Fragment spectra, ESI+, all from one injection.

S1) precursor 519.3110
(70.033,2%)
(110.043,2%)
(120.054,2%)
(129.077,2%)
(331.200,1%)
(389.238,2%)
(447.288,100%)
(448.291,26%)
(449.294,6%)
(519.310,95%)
Ion C31H44NaO5+, likely [M+Na]+ of C31H44O5; structure open. A better scan would help confirm this. Estimated probability 0.72. Eluted at 4.0 min.

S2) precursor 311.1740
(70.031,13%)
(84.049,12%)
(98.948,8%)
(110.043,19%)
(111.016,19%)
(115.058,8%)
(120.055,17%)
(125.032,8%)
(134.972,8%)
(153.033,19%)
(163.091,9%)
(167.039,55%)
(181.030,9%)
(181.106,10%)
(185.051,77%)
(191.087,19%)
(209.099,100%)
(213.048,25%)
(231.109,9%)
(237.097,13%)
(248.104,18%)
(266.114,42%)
Precursor loses C2H7N to 266.114. By mass alone: 120.055 C6H6N3+. No formula scored well. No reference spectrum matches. Eluted at 4.3 min.

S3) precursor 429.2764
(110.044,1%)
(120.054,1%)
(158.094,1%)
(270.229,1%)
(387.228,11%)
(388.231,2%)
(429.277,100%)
Ion formula probably C25H37N2O4+. Estimated probability 0.60. Eluted at 4.4 min.
Peaks:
  429.277: precursor
  387.228: C22H31N2O4+ loss of C3H6
  110.044: C2H8NO4+

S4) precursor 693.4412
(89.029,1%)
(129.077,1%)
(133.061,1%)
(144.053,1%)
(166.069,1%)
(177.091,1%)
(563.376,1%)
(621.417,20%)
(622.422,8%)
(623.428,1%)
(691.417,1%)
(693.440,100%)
Ion formula probably C33H66NaO13+. Estimated probability 0.62. Eluted at 4.6 min.
Structure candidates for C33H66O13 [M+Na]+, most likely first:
  CC(O)COC(C)COC(C)COC(C)COC(C)COC(C)COC(C)COC(C)COC(C)COC(C)COCCC(=O)O, p=0.49
  none of these, p=0.51
Peaks:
  693.440: precursor
  621.417: C30H62NaO11+ loss of C3H4O2
  177.091: C11H13O2+

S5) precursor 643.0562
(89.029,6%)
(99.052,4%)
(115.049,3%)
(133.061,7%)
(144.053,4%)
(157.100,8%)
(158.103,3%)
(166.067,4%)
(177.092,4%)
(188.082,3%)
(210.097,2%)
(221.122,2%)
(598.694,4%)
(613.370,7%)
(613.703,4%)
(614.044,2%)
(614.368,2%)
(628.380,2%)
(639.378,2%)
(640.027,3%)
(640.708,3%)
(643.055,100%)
By mass alone: 115.049 C4H7N2O2+. No formula scored well. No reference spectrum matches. Eluted at 5.3 min.

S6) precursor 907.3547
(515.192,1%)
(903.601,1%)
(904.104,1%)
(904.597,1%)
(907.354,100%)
Ion formula probably C42H60NaO20+. A better scan would help confirm this. Eluted at 6.6 min.

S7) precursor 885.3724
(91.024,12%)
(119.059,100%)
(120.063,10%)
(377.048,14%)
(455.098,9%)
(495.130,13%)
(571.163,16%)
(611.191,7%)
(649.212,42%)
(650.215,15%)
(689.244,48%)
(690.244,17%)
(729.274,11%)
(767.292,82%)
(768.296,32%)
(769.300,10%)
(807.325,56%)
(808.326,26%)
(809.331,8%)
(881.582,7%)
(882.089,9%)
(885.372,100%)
Ion formula probably C42H61O20+. This ion alone may not settle the call. Eluted at 6.6 min.

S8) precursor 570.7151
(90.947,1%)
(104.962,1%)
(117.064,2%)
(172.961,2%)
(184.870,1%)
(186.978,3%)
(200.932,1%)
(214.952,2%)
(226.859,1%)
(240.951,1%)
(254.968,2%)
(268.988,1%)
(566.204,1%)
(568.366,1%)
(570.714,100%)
Likely inorganic or metal-containing ion. Estimated probability 0.65. Eluted at 7.2 min.

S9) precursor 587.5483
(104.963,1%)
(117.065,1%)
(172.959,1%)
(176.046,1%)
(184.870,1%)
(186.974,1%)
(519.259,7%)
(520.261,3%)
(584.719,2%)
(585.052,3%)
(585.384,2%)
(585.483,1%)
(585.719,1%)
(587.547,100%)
Likely inorganic or metal-containing ion. A better scan would help confirm this. Estimated probability 0.77. Eluted at 7.3 min.

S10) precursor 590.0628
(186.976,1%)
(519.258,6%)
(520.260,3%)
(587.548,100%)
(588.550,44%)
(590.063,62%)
Likely inorganic or metal-containing ion. Estimated probability 0.80. Eluted at 7.3 min.

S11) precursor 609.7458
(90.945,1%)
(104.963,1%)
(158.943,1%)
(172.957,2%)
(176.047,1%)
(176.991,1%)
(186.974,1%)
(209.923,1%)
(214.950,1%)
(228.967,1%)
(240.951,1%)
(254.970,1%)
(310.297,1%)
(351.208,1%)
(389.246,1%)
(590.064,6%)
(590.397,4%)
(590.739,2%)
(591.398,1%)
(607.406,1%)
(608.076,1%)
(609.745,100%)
Likely inorganic or metal-containing ion. A better scan would help confirm this. Estimated probability 0.78. Eluted at 7.5 min.

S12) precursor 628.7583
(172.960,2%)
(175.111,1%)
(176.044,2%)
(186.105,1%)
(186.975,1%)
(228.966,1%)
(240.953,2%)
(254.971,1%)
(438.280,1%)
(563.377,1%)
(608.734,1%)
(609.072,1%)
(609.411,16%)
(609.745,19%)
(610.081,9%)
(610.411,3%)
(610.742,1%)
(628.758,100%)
Likely inorganic or metal-containing ion. A better scan would help confirm this. Estimated probability 0.78. Eluted at 7.6 min.

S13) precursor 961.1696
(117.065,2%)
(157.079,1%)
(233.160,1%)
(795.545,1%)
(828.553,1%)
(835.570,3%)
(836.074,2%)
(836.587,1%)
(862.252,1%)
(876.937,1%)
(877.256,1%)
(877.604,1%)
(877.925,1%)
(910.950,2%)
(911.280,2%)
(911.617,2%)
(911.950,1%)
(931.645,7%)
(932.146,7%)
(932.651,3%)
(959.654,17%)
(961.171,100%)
By mass alone: 117.065 C4H9N2O2+. No formula scored well. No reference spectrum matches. Eluted at 7.9 min.

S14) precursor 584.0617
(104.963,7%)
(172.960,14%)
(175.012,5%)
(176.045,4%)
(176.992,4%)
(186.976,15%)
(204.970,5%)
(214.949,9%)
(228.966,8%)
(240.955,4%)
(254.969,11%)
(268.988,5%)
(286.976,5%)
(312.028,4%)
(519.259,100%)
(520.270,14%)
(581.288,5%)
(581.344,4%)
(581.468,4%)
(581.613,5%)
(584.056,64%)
Likely inorganic or metal-containing ion. Estimated probability 0.80. Eluted at 8.1 min.

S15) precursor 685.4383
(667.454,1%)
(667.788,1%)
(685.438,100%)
Composition C42H63NaO4P+; not identified further. This ion alone may not settle the call. Eluted at 8.3 min.

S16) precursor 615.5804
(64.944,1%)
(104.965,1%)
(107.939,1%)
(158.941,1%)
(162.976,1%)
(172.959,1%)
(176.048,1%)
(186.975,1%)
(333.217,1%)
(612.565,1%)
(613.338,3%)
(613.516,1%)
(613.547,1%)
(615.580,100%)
Likely inorganic or metal-containing ion. Estimated probability 0.65. Eluted at 9.0 min.

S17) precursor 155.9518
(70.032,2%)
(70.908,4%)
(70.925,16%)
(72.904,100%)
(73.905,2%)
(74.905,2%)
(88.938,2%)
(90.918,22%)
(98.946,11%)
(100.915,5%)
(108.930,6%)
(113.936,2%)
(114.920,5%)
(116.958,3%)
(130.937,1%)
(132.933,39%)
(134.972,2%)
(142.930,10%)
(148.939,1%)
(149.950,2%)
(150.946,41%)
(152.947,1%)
Likely inorganic or metal-containing ion. Estimated probability 0.80. Eluted at 9.5 min.

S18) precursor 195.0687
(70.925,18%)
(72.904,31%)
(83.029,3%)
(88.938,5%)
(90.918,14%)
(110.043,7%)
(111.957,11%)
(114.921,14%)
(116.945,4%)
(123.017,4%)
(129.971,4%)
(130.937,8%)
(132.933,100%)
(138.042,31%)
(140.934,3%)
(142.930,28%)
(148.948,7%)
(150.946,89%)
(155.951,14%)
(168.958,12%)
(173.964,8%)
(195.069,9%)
Likely inorganic or metal-containing ion. Estimated probability 0.80. Eluted at 9.5 min.

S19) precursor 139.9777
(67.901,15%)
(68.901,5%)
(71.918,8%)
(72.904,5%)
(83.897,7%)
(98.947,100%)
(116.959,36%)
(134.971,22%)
Likely inorganic or metal-containing ion. Estimated probability 0.80. Eluted at 9.6 min.

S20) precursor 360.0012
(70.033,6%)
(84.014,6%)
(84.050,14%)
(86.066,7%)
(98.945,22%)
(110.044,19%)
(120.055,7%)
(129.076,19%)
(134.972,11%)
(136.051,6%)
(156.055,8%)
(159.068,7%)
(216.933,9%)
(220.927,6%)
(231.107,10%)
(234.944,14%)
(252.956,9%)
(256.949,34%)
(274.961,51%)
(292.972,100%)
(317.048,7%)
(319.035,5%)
By mass alone: 156.055 C9H6N3+, 120.055 C6H6N3+. No formula scored well. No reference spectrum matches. Eluted at 9.7 min.

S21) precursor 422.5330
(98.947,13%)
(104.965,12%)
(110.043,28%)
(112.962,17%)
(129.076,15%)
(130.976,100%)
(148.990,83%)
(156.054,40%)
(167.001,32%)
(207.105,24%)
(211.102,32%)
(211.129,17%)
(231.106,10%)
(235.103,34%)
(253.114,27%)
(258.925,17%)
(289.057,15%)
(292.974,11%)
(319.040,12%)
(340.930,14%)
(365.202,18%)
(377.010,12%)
Likely inorganic or metal-containing ion. A better scan would help confirm this. Estimated probability 0.77. Eluted at 9.9 min.

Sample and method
Organism: Paenibacillus
Mass spectrometer: impact HD
Preparation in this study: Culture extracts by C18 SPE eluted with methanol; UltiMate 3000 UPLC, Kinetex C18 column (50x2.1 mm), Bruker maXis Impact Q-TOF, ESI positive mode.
Material: bacterial culture extract
Time: 48 h
Medium: Nutrient Broth
Title: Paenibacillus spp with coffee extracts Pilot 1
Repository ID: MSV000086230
